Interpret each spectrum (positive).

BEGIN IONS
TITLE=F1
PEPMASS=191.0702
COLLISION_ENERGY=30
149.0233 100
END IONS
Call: Composition C11H11O3+; not identified further. Estimated probability 0.99. RT = 732 s.
Peak formulas, by exact mass: 149.0233: C8H5O3+ (C3H6 lost)
Candidates for C11H12O4 [M+H-H2O]+, with the chance of each: 2-propoxycarbonylbenzoic acid, CCCOC(=O)c1ccccc1C(=O)O: 0.40 | something else: 0.60

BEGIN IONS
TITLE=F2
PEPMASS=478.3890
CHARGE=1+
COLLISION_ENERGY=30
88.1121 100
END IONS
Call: Best ion formula, uncertain: C29H52NO4+. Estimated probability 0.81. RT = 727 s.
Peak formulas, by exact mass: 88.1121: C5H14N+

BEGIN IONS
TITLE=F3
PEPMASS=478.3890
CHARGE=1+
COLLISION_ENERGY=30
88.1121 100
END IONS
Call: Composition C29H52NO4+; not identified further. Likely class: Steroids and steroid derivatives. A better scan would help confirm this. Estimated probability 0.91. RT = 737 s.
Peak formulas, by exact mass: 88.1121: C5H14N+

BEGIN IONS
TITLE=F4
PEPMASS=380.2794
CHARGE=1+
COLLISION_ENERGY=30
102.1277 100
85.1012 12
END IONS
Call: Best ion formula, uncertain: C22H38NO4+. Estimated probability 0.82. RT = 723 s.
Peak formulas, by exact mass: 85.1012: C6H13+ | 102.1277: C6H16N+

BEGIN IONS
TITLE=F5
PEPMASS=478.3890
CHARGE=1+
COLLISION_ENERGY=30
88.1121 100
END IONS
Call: Best ion formula, uncertain: C29H52NO4+. Estimated probability 0.81. RT = 729 s.
Peak formulas, by exact mass: 88.1121: C5H14N+

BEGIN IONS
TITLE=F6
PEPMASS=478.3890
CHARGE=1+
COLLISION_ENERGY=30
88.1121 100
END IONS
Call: Best ion formula, uncertain: C29H52NO4+. Estimated probability 0.81. RT = 724 s.
Peak formulas, by exact mass: 88.1121: C5H14N+

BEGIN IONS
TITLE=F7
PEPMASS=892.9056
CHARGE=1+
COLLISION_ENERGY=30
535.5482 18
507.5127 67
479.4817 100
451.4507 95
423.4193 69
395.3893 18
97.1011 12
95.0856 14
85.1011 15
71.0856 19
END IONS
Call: By mass alone: 97.1011 C7H13+, 95.0856 C7H11+, 85.1011 C6H13+, 71.0856 C5H11+. RT = 732 s

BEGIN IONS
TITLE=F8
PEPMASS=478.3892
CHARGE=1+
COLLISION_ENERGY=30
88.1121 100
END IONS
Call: Best ion formula, uncertain: C29H52NO4+. Estimated probability 0.81. RT = 734 s.
Peak formulas, by exact mass: 88.1121: C5H14N+

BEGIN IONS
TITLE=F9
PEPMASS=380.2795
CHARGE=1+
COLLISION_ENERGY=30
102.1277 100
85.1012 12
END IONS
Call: Best ion formula, uncertain: C22H38NO4+. Estimated probability 0.88. RT = 736 s.
Peak formulas, by exact mass: 85.1012: C6H13+ | 102.1277: C6H16N+

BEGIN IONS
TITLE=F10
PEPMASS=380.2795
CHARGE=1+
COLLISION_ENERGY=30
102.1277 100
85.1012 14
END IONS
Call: Best ion formula, uncertain: C22H38NO4+. Estimated probability 0.74. RT = 726 s.
Peak formulas, by exact mass: 85.1012: C6H13+ | 102.1277: C6H16N+

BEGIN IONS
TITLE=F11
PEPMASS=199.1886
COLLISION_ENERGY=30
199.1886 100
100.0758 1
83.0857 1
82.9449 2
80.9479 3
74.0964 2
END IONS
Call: By mass alone: 74.0964 C4H12N+. RT = 730 s

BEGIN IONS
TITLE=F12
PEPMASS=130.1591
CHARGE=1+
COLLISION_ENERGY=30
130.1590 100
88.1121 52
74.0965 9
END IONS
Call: Composition C8H20N+; not identified further. Likely class: Organonitrogen compounds. Estimated probability 1.00. RT = 736 s.
Peak formulas, by exact mass: 74.0965: C4H12N+ (C4H8 lost) | 88.1121: C5H14N+ (C3H6 lost) | 130.1590: C8H20N+ (precursor)

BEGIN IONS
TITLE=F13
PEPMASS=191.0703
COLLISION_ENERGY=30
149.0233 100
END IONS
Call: Composition C11H11O3+; not identified further. Estimated probability 0.99. RT = 722 s.
Peak formulas, by exact mass: 149.0233: C8H5O3+ (C3H6 lost)
Candidates for C11H12O4 [M+H-H2O]+, with the chance of each: 2-propoxycarbonylbenzoic acid, CCCOC(=O)c1ccccc1C(=O)O: 0.40 | something else: 0.60

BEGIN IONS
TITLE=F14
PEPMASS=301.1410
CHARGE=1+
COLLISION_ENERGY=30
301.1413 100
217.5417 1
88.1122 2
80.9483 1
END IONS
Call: Composition C16H22NaO4+; not identified further. This ion alone may not settle the call. RT = 731 s

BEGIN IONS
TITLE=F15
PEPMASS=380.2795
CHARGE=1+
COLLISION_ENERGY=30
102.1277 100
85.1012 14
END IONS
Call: Best ion formula, uncertain: C22H38NO4+. Estimated probability 0.74. RT = 728 s.
Peak formulas, by exact mass: 85.1012: C6H13+ | 102.1277: C6H16N+

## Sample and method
Organism: Homo sapiens
Acquired on: Thermo Q Exactive HF hybrid Orbitrap
Study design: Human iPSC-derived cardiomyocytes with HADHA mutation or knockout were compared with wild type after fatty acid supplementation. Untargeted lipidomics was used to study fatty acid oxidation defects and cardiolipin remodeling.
Mass range: lowmz
Method: reversed phase C18, positive mode
Time: 6 days
Treatment: fatty acid supplementation
Material: iPSC-derived cardiomyocytes
Genotype: HADHA mutant
Title: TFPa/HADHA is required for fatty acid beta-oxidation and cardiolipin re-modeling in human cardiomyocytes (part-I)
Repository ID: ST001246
